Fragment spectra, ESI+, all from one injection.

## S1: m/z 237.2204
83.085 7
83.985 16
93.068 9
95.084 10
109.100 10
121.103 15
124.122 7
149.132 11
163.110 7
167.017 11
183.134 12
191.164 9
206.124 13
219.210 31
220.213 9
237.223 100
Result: Mass differences fit H2O to 219.210. Fragments with one fitting formula: 83.085 C6H11+. RT 9.5 min.

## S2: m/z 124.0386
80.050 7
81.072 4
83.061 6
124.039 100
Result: [M+H]+ of C6H5NO2; best candidate, uncertain: nicotinic acid, O=C(O)c1cccnc1. RT 9.2 min.

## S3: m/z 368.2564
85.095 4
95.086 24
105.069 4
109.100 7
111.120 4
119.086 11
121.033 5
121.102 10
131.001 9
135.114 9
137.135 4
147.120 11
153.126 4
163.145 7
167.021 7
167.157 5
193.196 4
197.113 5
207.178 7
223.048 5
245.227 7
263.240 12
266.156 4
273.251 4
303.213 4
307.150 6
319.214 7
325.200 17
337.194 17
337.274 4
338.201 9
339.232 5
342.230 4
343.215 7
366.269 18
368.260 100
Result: Fragments with one fitting formula: 121.102 C9H13+, 119.086 C9H11+, 95.086 C7H11+. RT 9.3 min.

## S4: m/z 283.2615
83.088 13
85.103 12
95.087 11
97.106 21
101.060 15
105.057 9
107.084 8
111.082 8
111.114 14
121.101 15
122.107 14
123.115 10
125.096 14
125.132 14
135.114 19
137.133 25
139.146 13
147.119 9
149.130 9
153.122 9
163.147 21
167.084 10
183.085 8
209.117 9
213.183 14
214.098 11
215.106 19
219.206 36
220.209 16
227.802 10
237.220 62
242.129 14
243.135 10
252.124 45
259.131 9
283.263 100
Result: Likely the lipid FA 16:1 ethyl ester (C18H34O2, [M+H]+). RT 9.4 min.

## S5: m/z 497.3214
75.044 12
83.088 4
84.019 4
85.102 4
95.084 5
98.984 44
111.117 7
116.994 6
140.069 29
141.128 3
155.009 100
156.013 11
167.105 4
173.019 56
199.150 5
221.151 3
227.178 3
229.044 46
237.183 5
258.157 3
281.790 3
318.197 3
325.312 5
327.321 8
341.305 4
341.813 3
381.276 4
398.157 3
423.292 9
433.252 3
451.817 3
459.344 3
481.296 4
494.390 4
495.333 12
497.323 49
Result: Likely the lipid LPG O-18:1 (C24H49O8P, [M+H]+). RT 9.3 min.
Peak formulas, by exact mass: m/z 497.323 C24H50O8P+ (precursor); m/z 381.276 C19H42O5P+; m/z 341.305 C21H41O3+; m/z 325.312 C21H41O2+; m/z 237.183 C15H25O2+; m/z 229.044 C6H14O7P+; m/z 173.019 C3H10O6P+; m/z 167.105 C10H15O2+; m/z 155.009 C3H8O5P+; m/z 111.117 C8H15+; m/z 98.984 H4O4P+; m/z 95.084 C7H11+; m/z 75.044 C3H7O2+

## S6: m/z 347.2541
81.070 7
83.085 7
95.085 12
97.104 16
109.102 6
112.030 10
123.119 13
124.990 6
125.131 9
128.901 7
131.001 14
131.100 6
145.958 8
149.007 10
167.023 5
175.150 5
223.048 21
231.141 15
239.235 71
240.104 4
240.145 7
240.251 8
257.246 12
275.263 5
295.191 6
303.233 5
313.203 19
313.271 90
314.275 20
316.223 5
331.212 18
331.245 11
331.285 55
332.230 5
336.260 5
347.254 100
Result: Fragments with one fitting formula: 125.131 C9H17+, 109.102 C8H13+, 83.085 C6H11+, 81.070 C6H9+. RT 9.5 min.

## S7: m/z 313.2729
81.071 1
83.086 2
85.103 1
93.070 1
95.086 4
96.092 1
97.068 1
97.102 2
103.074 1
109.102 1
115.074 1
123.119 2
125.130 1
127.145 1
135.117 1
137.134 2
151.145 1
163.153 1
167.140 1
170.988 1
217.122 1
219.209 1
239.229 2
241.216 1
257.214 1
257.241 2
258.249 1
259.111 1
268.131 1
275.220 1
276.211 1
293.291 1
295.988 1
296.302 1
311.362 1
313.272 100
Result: Composition C19H37O3+; not identified further. RT 9.3 min.

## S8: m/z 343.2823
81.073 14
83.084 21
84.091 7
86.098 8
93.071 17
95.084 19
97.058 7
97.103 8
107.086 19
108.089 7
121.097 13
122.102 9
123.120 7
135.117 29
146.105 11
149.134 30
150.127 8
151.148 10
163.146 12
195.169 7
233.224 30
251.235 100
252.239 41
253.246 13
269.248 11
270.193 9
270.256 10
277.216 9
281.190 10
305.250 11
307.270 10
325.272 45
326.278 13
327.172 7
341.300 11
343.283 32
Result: A weak lead: MG 17:1, C20H38O4, [M+H]+. RT 9.3 min.
Peak formulas, by exact mass: m/z 343.283 C20H39O4+ (precursor); m/z 325.272 C20H37O3+ loss of H2O; m/z 277.216 C18H29O2+ loss of C2H10O2; m/z 269.248 C17H33O2+ loss of C3H6O2; m/z 251.235 C17H31O+ loss of C3H8O3; m/z 233.224 C17H29+; m/z 163.146 C12H19+; m/z 151.148 C11H19+; m/z 135.117 C10H15+; m/z 107.086 C8H11+; m/z 95.084 C7H11+; m/z 93.071 C7H9+; m/z 83.084 C6H11+

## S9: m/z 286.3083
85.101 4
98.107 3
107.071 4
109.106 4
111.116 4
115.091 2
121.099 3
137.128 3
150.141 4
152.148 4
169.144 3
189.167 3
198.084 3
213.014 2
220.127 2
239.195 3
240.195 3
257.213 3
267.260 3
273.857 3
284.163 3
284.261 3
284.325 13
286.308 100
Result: Tentative composition C18H40NO+. May be an in-source fragment. RT 9.2 min.

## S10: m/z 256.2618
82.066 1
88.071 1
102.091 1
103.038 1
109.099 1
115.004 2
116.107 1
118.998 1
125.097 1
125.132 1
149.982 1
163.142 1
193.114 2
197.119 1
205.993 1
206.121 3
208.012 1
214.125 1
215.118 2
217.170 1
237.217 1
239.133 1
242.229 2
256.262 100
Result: Composition C16H34NO+; not identified further. A better scan would help confirm this. RT 9.3 min.

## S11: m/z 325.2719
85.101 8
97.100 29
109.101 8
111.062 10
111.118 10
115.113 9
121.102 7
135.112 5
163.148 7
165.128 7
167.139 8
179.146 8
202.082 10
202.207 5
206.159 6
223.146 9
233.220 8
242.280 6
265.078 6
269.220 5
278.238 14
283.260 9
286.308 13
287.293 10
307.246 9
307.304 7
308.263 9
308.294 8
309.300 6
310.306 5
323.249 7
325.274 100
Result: Composition C20H37O3+; not identified further. A better scan would help confirm this. RT 9.3 min.

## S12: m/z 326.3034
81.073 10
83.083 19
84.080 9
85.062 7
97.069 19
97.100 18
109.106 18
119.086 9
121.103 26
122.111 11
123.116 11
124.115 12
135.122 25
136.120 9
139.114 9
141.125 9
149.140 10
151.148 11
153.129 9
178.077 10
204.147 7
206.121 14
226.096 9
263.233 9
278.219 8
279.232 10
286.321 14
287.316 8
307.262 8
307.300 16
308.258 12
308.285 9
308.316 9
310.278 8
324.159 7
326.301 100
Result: Tentative composition C20H40NO2+. RT 9.2 min.

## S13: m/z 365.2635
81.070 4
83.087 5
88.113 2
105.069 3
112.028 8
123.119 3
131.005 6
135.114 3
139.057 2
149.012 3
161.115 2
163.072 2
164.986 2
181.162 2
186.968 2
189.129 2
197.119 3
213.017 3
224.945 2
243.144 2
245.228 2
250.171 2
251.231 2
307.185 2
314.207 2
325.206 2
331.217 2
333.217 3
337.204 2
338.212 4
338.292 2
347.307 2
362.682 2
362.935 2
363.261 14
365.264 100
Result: Composition C20H38NaO4+; not identified further. Another ion of the same compound would help confirm this. RT 9.3 min.

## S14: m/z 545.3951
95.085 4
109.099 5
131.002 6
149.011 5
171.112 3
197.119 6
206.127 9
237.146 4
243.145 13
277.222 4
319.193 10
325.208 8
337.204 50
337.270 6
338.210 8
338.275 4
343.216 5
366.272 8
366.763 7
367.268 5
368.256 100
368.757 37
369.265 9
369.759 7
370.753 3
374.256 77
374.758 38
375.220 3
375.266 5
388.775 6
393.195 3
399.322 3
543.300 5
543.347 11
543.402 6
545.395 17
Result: Tentative composition C30H58O6P+. Another ion of the same compound would help confirm this. RT 9.3 min.

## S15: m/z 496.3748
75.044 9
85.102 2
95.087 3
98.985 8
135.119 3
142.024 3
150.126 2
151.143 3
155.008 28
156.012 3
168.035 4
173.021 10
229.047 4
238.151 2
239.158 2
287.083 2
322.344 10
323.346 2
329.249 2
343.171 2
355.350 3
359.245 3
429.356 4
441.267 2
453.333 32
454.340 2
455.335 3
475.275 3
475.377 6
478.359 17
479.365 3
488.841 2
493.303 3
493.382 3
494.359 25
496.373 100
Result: A weak lead: LPE O-20:0, C25H54NO6P, [M+H]+. RT 9.5 min.

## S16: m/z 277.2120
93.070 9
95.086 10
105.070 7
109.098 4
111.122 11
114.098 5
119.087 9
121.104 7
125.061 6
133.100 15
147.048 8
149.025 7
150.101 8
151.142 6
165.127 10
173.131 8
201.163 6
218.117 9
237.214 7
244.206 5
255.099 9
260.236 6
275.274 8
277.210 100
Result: Composition C16H30NaO2+; not identified further. Another ion of the same compound would help confirm this. RT 9.4 min.

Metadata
Species: Mus musculus
Acquired on: maXis
Preparation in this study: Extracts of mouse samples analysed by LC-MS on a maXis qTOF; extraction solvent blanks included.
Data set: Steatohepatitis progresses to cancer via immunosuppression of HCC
Keywords: HCC, NAFLD, NASH
